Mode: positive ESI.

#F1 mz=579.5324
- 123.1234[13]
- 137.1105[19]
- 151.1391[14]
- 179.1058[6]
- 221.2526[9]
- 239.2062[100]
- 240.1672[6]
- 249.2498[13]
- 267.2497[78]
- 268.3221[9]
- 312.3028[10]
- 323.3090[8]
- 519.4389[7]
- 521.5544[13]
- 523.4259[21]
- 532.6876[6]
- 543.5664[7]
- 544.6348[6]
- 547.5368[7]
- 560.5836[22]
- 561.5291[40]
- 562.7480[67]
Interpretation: Ion formula C37H71O4+; adduct and structure open. This scan alone may not settle the call. Retention 52.2 min.

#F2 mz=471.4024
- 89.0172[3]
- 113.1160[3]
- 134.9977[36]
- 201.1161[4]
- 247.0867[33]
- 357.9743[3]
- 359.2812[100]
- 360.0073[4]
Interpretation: Ion formula C28H55O5+; adduct and structure open. This scan alone may not settle the call. Retention 52.6 min.

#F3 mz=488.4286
- 146.1413[2]
- 327.2820[30]
- 413.4745[3]
- 430.5070[3]
- 432.3273[6]
- 444.4689[3]
- 446.4824[2]
- 453.4613[2]
- 470.4004[25]
- 471.4039[100] [C28H55O5+ (loss of NH3)]
- 472.1833[4]
Interpretation: Best ion formula, uncertain: C28H58NO5+. Confidence 0.81. Retention 52.6 min.

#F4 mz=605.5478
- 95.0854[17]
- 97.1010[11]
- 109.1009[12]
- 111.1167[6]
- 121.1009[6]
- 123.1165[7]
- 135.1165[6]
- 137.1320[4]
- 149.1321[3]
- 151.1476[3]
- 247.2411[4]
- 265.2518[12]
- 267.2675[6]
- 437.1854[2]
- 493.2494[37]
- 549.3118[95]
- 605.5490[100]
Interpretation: Best ion formula, uncertain: C39H73O4+. Retention 52.7 min.

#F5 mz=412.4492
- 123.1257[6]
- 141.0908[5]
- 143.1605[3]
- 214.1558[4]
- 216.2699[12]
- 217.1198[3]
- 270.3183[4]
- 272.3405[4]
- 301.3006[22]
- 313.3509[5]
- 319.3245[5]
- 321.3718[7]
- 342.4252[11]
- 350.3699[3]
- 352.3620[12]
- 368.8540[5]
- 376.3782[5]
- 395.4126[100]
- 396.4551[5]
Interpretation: Best ion formula, uncertain: C27H58NO+. Retention 53.5 min.

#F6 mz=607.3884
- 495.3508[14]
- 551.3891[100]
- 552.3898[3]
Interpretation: Best ion formula, uncertain: C38H56O4P+. This scan alone may not settle the call. Some main peaks are unassigned, so the spectrum may be mixed. Retention 53.7 min.

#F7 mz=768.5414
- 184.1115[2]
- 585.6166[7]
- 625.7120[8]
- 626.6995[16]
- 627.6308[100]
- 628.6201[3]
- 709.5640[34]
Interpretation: Ion formula C43H77NO8P+; adduct and structure open. What was isolated is the M+2 isotope of that ion. Retention 53.9 min.

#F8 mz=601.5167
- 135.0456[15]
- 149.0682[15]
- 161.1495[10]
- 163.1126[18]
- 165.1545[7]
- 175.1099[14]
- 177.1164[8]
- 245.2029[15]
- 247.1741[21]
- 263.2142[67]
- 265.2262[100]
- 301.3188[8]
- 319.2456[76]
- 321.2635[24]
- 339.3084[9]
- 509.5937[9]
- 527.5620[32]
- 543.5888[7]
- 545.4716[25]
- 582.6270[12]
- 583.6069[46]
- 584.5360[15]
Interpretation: Best ion formula, uncertain: C39H69O4+. This scan alone may not settle the call. Some main peaks are unassigned, so the spectrum may be mixed. Retention 54.3 min.

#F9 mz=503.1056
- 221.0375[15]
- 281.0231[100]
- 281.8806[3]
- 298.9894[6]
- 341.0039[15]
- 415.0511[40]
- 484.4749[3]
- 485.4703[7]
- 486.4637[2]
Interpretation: Likely siloxane background ion. This scan alone may not settle the call. Confidence 0.93. Retention 54.9 min.

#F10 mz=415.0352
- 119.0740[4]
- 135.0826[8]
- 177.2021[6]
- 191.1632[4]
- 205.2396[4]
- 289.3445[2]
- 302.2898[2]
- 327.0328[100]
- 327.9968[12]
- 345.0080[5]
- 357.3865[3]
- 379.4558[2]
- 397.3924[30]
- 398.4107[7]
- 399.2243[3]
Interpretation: Likely inorganic or metal-containing ion. This scan alone may not settle the call. Confidence 0.78. Retention 54.9 min.

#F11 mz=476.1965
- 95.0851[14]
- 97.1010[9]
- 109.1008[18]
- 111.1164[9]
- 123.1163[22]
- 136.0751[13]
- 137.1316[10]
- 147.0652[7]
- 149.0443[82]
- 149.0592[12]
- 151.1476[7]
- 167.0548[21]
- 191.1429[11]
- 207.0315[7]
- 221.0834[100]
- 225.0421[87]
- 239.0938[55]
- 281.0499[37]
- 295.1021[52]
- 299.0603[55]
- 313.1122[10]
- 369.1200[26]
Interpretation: By mass alone: 151.1476 C11H19+, 137.1316 C10H17+, 123.1163 C9H15+, 111.1164 C8H15+, 109.1008 C8H13+, 97.1010 C7H13+, 95.0851 C7H11+. No formula scored well. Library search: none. Retention 55.1 min.

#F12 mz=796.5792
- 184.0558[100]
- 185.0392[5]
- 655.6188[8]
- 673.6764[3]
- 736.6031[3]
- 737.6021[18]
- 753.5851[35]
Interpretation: Ion formula C45H83NO8P+; adduct and structure open. This scan alone may not settle the call. Some main peaks are unassigned, so the spectrum may be mixed. Retention 55.1 min.

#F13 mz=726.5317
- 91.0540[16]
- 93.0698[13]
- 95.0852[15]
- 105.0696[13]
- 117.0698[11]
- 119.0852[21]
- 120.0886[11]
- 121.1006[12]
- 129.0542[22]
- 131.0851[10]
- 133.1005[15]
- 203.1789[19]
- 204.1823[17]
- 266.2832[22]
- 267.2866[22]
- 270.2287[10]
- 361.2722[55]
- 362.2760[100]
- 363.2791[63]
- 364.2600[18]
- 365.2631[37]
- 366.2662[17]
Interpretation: Best ion formula, uncertain: C41H75NO7P+. Likely class: Glycerophospholipids. What was isolated is the M+2 isotope of that ion. Confidence 0.88. Retention 55.3 min.

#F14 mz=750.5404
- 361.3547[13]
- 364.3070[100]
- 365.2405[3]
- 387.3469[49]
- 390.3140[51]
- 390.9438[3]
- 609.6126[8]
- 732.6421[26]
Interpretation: Ion formula C43H77NO7P+; adduct and structure open. This scan alone may not settle the call. Retention 55.5 min.

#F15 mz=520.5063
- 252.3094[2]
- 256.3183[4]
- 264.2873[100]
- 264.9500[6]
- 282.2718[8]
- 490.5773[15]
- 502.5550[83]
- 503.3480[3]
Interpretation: Ion formula C34H66NO2+; adduct and structure open. This scan alone may not settle the call. Some main peaks are unassigned, so the spectrum may be mixed. Retention 55.6 min.

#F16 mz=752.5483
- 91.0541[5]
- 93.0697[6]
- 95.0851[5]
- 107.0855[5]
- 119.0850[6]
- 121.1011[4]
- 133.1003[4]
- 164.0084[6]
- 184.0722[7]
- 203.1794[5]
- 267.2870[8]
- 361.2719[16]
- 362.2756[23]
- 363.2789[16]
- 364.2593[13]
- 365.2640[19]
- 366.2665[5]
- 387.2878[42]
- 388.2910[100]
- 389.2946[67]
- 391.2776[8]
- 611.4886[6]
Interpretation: Best ion formula, uncertain: C43H77NO7P+. What was isolated is the M+2 isotope of that ion. Confidence 0.75. Retention 55.6 min.

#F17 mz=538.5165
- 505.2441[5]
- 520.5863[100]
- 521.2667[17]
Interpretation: Best ion formula, uncertain: C34H68NO3+. This scan alone may not settle the call. Some main peaks are unassigned, so the spectrum may be mixed. Retention 55.7 min.

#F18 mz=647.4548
- 479.2701[4] [C30H40O3P+]
- 535.3321[100] [C34H48O3P+]
- 591.3950[78] [C38H56O3P+ (loss of C4H8)]
- 647.4573[18] [C42H64O3P+ (precursor)]
Interpretation: Likely Irgafos 168, CC(C)(C)c1ccc(OP(Oc2ccc(C(C)(C)C)cc2C(C)(C)C)Oc2ccc(C(C)(C)C)cc2C(C)(C)C)c(C(C)(C)C)c1 or a close isomer (C42H63O3P, [M+H]+). Likely class: Benzene and substituted derivatives. Confidence 0.72. Retention 56.0 min.
Structure candidates for C42H63O3P [M+H]+, most likely first: Irgafos 168, CC(C)(C)c1ccc(OP(Oc2ccc(C(C)(C)C)cc2C(C)(C)C)Oc2ccc(C(C)(C)C)cc2C(C)(C)C)c(C(C)(C)C)c1: 0.41; not listed: 0.59

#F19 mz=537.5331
- 254.2470[3]
- 281.2945[28] [C18H37N2+]
- 282.2784[100] [C18H36NO+]
- 299.3047[52] [C18H39N2O+]
- 310.3095[3]
- 537.5331[3] [C34H69N2O2+ (precursor)]
Interpretation: C34H69N2O2+; most likely C34H68N2O2 as [M+H]+. No structure assigned. Likely class: Fatty Acyls. Confidence 0.99. Retention 57.1 min.
Structure candidates for C34H68N2O2 [M+H]+, most likely first: N-[2-(hexadecanoylamino)ethyl]hexadecanamide, CCCCCCCCCCCCCCCC(=O)NCCNC(=O)CCCCCCCCCCCCCCC: 0.30; CCCCCCCCCCCCCCCCCC(=O)NCCNC(=O)CCCCCCCCCCCCC (in silico): 0.04; not listed: 0.66

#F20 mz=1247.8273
- 264.2624[5]
- 614.7397[17]
- 616.7588[3]
- 632.7241[29]
- 794.7950[20] [C51H104NO4+]
- 956.8494[100]
- 957.8862[2]
Interpretation: C65H119N2O20+; most likely C65H120N2O21 as [M+H-H2O]+. No structure assigned. This scan alone may not settle the call. Confidence 0.88. Retention 57.1 min.
Structure candidates for C65H120N2O21 [M+H-H2O]+, most likely first: GM3 d18:1/24:0, CCCCCCCCCCCCCC=CC(O)C(COC1OC(CO)C(OC2OC(CO)C(O)C(OC3(C(=O)O)CC(O)C(NC(C)=O)C(C(O)C(O)CO)O3)C2O)C(O)C1O)NC(=O)CCCCCCCCCCCCCCCCCCCCCCC: 0.43; not listed: 0.57

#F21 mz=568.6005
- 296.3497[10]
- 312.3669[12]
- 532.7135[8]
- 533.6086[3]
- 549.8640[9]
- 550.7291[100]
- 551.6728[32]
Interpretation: Ion formula C37H78NO2+; adduct and structure open. This scan alone may not settle the call. Retention 57.2 min.

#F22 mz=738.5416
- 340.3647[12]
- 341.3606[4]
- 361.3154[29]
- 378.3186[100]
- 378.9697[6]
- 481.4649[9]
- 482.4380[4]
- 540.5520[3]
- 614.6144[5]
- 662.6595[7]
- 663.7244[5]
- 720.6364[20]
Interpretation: Best ion formula, uncertain: C42H77NO7P+. This scan alone may not settle the call. Retention 57.4 min.

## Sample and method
Organism: Homo sapiens
MS platform: LTQ Orbitrap Velos
Material: primary lung fibroblasts
Treatment: mock infection (control)
Method: lipidomics LC-MS/MS, HSST3 column, positive mode
Time: 24 h
Project: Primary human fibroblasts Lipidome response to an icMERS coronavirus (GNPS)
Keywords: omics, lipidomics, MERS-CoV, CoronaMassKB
